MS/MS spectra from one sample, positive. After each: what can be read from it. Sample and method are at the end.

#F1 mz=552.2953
{"ms2": [[105.0714,0.197,"C8H9+"],[107.0482,0.350,"C7H7O+"],[111.1183,0.117,"C8H15+"],[119.0482,0.112,"C8H7O+"],[121.0640,0.219,"C8H9O+"],[133.0650,0.694,"C9H9O+"],[135.0806,0.137,"C9H11O+"],[145.0647,0.293,"C10H9O+"],[147.0813,0.294,"C10H11O+"],[159.0813,0.205,"C11H11O+"],[163.0758,1.000,"C10H11O2+"],[189.0927,0.213,"C12H13O2+"],[193.0862,0.257,"C11H13O3+"],[223.1410,0.199],[255.1582,0.213,"C14H23O4+"],[256.2610,0.094],[269.1195,0.097,"C17H17O3+"],[270.2770,0.194],[271.2831,0.207],[277.1251,0.123,"C19H17O2+"],[282.2767,0.396],[283.2854,0.162],[289.1391,0.101],[295.1324,0.114,"C19H19O3+"],[325.1561,0.120],[337.2832,0.474],[343.1627,0.137],[517.3862,0.771]]}
-> Best ion formula, uncertain: C32H42NO7+. A better scan would help confirm this. Confidence 0.76. It comes off at 9.1 min.

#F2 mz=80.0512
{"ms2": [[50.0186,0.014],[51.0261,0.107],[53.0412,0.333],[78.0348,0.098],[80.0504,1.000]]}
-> Composition C5H6N+; not identified further. It comes off at 9.1 min.

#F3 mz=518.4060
{"ms2": [[83.0867,0.034],[95.0838,0.042],[97.1018,0.055,"C7H13+"],[105.0734,0.030],[107.0491,0.039],[109.1106,0.033],[123.1180,0.036],[125.0960,0.116,"C8H13O+"],[171.1001,0.164,"C9H15O3+"],[227.1255,0.418],[239.2452,0.058],[245.1371,0.402,"C12H21O5+"],[311.2802,0.033],[313.2740,1.000,"C19H37O3+"],[483.3440,0.083],[483.3695,0.624,"C28H51O6+"]]}
-> Best ion formula, uncertain: C28H56NO7+. It comes off at 9.1 min.

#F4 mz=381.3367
{"ms2": [[57.0719,0.099],[67.0562,0.185],[79.0563,0.111],[81.0700,0.302,"C6H9+"],[83.0867,0.073,"C6H11+"],[91.0542,0.161,"C7H7+"],[93.0707,0.120,"C7H9+"],[94.0654,0.240],[95.0871,0.263,"C7H11+"],[105.0702,0.060,"C8H9+"],[109.1017,0.214,"C8H13+"],[111.1152,0.077],[121.0977,0.064],[131.0873,0.067,"C10H11+"],[137.1325,0.068,"C10H17+"],[151.1066,0.072],[153.1239,0.072],[159.1151,0.092],[169.1221,0.076,"C10H17O2+"],[173.1352,0.077],[213.1040,0.374],[255.1537,0.140],[297.2034,0.365],[317.3202,0.104,"C23H41+"],[327.3096,0.079],[339.2465,0.377],[345.3196,0.216],[363.3284,1.000,"C24H43O2+"]]}
-> Best ion formula, uncertain: C24H45O3+. Confidence 0.63. It comes off at 9.1 min.

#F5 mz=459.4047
{"ms2": [[57.0717,0.055],[67.0554,0.033],[69.0717,0.067],[71.0875,0.057],[81.0714,0.047,"C6H9+"],[83.0873,0.075],[85.1023,0.066,"C6H13+"],[95.0870,0.061,"C7H11+"],[97.1021,0.080,"C7H13+"],[107.0868,0.048,"C8H11+"],[109.1019,0.067,"C8H13+"],[121.1024,0.072,"C9H13+"],[123.1194,0.038],[135.1172,0.059,"C10H15+"],[139.1083,0.046],[149.1330,0.054,"C11H17+"],[153.1290,0.046,"C10H17O+"],[163.1476,0.037],[205.1936,0.041,"C15H25+"],[331.3330,0.127],[349.3434,0.229],[367.3521,0.039],[423.3882,0.128],[424.3737,0.040],[441.3936,1.000,"C27H53O4+"]]}
-> Probably MG 24:0;O, C27H54O5, as [M+H]+. Confidence 0.70. It comes off at 9.1 min.

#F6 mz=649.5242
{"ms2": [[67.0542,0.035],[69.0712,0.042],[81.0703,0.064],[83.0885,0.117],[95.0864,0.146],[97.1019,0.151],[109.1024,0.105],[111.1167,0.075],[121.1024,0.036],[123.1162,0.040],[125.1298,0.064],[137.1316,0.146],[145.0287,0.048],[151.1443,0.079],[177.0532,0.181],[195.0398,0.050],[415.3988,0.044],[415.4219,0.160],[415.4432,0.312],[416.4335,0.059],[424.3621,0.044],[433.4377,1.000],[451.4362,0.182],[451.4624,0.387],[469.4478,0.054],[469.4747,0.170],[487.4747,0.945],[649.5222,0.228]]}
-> Neutral losses: C6H10O5 to 487.4747. Fragments with one fitting formula: 111.1167 C8H15+, 109.1024 C8H13+, 97.1019 C7H13+, 95.0864 C7H11+, 81.0703 C6H9+. No confident formula. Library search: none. It comes off at 9.1 min.

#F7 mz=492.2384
{"ms2": [[79.0582,0.073],[91.0540,0.075,"C7H7+"],[105.0702,0.256,"C8H9+"],[107.0490,0.282,"C7H7O+"],[115.0538,0.080,"C9H7+"],[117.0714,0.093,"C9H9+"],[121.0648,0.198,"C8H9O+"],[131.0479,0.094,"C9H7O+"],[133.0640,0.373,"C9H9O+"],[145.0662,0.324,"C10H9O+"],[147.0806,0.104,"C10H11O+"],[157.0684,0.059],[159.0808,0.133,"C11H11O+"],[163.0762,0.748,"C10H11O2+"],[171.0785,0.077],[177.0906,0.136,"C11H13O2+"],[189.0924,0.269,"C12H13O2+"],[207.0995,0.085],[219.1062,0.058],[277.1265,0.072],[295.1292,0.094],[325.1450,0.197,"C20H21O4+"],[339.1546,0.173],[351.1597,0.154,"C22H23O4+"],[423.3806,0.121],[441.4025,0.099],[457.1857,0.142],[492.2384,1.000,"precursor"]]}
-> Ion C29H34NO6+, likely [M+NH4]+ of C29H30O6; structure open. Confidence 0.93. It comes off at 9.2 min.
Chance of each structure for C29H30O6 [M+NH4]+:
c1ccc(OCC2CO2)c(Cc2cccc(Cc3ccccc3OCC3CO3)c2OCC2CO2)c1, p=9%
CC(c1ccc(OCC2CO2)cc1)(c1ccc(OCC2CO2)cc1)c1ccc(OCC2CO2)cc1, p=6%
c1cc(OCC2CO2)ccc1Cc1ccc(Cc2ccc(OCC3CO3)cc2)c(OCC2CO2)c1, p=4%
something else, p=81%

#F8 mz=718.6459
{"ms2": [[384.3251,0.325],[401.3508,0.269],[665.5976,1.000,"C44H77N2O2+"],[682.6047,0.048],[683.6055,0.164,"C44H79N2O3+"],[701.6214,0.408,"C44H81N2O4+"]]}
-> Ion C44H84N3O4+, likely [M+NH4]+ of C44H80N2O4; structure open. Confidence 0.72. It comes off at 9.2 min.
Chance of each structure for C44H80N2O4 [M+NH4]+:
CCCCCCC(O)CCCCCCCCCCC(=O)NCc1cccc(CNC(=O)CCCCCCCCCCC(O)CCCCCC)c1, p=30%
CCCCCCC(O)CCCCCCCCCCC(=O)NCc1ccc(CNC(=O)CCCCCCCCCCC(O)CCCCCC)cc1, p=8%
something else, p=62%

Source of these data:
Source given for the study: unidentified soil organisms
Mass spectrometer: TripleTOF 5600
Material: soil
Method: positive mode, TripleTOF 5600
Project: Nitrogen deposition soil samples
